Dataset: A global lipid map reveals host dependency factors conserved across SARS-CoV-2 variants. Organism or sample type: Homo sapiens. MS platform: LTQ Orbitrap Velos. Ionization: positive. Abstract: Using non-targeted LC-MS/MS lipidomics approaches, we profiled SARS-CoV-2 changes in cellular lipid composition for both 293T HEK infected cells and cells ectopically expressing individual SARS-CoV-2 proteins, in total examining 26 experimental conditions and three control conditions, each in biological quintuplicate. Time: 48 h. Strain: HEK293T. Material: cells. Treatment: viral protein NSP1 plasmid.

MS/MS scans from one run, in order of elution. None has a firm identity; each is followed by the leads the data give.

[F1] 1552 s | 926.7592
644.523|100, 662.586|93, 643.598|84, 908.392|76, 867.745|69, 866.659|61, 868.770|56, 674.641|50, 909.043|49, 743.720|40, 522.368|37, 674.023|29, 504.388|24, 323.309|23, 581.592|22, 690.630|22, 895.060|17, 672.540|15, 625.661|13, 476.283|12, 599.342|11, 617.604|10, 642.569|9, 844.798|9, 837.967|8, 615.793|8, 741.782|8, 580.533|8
Tentative composition C54H105NO8P+. Another ion of the same compound would help confirm this.

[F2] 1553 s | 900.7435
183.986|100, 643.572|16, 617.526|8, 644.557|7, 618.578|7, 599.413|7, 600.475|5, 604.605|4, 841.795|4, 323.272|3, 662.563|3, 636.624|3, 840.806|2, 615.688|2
Tentative composition C52H103NO8P+. A better scan would help confirm this.

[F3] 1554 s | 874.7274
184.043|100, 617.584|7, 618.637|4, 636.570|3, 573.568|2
Ion formula C50H101NO8P+; adduct and structure open. Class: Glycerophospholipids. A better scan would help confirm this. Estimated probability 0.98.

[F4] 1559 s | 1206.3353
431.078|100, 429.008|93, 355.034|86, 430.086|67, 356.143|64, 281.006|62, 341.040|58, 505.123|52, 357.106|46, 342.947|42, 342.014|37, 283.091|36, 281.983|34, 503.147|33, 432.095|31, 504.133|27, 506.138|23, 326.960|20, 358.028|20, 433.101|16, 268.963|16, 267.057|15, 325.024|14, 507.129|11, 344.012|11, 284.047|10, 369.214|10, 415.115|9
Reads as siloxane background ion. A better scan would help confirm this. Estimated probability 0.93.

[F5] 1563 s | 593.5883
593.588|100 <precursor>, 95.086|33 <C7H11+>, 99.117|31 <C7H15+>, 97.101|26 <C7H13+>, 109.101|24 <C8H13+>, 111.117|17 <C8H15+>, 123.117|17 <C9H15+>, 310.311|16, 239.237|14 <C16H31O+>, 113.133|12 <C8H17+>, 353.342|10 <C23H45O2+>, 295.301|10 <C20H39O+>, 127.148|9 <C9H19+>, 137.133|9 <C10H17+>, 327.337|8, 297.280|8 <C19H37O2+>, 313.310|6 <C20H41O2+>, 155.180|6 <C11H23+>, 309.327|6, 325.311|5 <C21H41O2+>, 141.164|5 <C10H21+>, 125.133|4 <C9H17+>, 267.267|4, 151.148|3 <C11H19+>, 464.987|3, 569.493|3, 221.227|3 <C16H29+>, 421.515|2
Tentative composition C39H77O3+. Another ion of the same compound would help confirm this. Estimated probability 0.53.

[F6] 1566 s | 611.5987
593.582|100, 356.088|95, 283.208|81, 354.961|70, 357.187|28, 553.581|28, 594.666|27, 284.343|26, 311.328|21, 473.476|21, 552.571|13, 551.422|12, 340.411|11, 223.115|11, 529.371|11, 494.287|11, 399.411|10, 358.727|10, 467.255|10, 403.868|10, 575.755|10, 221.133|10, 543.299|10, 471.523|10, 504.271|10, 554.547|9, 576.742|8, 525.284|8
Tentative composition C39H79O4+.

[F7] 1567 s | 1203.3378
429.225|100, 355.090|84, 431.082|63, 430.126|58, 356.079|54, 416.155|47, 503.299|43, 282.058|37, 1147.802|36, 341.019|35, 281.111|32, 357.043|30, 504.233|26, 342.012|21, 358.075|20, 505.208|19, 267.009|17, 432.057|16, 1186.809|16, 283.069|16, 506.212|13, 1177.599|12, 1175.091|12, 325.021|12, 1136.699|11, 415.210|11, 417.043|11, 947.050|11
Reads as siloxane background ion. A better scan would help confirm this. Estimated probability 0.93.

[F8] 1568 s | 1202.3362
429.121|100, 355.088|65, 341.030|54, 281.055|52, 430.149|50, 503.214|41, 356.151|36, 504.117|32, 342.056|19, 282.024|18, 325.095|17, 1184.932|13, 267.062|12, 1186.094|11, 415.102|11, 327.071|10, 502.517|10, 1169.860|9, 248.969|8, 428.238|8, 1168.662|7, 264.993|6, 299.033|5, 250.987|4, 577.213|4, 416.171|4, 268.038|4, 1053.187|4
Reads as siloxane background ion. A better scan would help confirm this. Estimated probability 0.93.

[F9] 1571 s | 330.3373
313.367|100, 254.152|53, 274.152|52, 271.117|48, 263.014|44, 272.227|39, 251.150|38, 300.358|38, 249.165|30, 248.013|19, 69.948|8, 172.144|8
Ion formula C20H44NO2+; adduct and structure open. Some main peaks are unassigned, so the spectrum may be mixed.

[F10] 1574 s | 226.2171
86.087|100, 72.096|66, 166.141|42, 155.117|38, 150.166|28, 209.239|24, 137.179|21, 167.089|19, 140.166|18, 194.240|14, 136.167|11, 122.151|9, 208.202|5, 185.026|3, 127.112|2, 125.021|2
Tentative composition C14H28NO+. A better scan would help confirm this. Some main peaks are unassigned, so the spectrum may be mixed.

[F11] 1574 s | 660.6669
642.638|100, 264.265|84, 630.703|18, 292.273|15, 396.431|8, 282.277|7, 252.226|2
Tentative composition C44H86NO2+. A better scan would help confirm this. Some main peaks are unassigned, so the spectrum may be mixed.

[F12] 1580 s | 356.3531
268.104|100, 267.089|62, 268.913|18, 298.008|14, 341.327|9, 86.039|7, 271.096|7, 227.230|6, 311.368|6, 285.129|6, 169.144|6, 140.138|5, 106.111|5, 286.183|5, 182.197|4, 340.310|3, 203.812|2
Ion formula C22H46NO2+; adduct and structure open. Some main peaks are unassigned, so the spectrum may be mixed.

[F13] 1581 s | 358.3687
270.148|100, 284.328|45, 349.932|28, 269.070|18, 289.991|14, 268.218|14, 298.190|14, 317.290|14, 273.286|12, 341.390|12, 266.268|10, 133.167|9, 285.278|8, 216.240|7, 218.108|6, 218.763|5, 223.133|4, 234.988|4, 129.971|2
Tentative composition C22H48NO2+. Some main peaks are unassigned, so the spectrum may be mixed.

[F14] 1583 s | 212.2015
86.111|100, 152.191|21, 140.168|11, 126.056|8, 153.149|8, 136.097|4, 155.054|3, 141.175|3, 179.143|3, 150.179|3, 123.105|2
Ion formula C13H26NO+; adduct and structure open. A better scan would help confirm this. Some main peaks are unassigned, so the spectrum may be mixed.

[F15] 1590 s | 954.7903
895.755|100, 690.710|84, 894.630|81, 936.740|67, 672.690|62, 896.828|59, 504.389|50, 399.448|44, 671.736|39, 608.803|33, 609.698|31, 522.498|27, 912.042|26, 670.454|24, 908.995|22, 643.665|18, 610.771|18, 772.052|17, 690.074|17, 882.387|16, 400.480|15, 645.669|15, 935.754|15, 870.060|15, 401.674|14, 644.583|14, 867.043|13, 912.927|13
Tentative composition C56H109NO8P+. Another ion of the same compound would help confirm this.
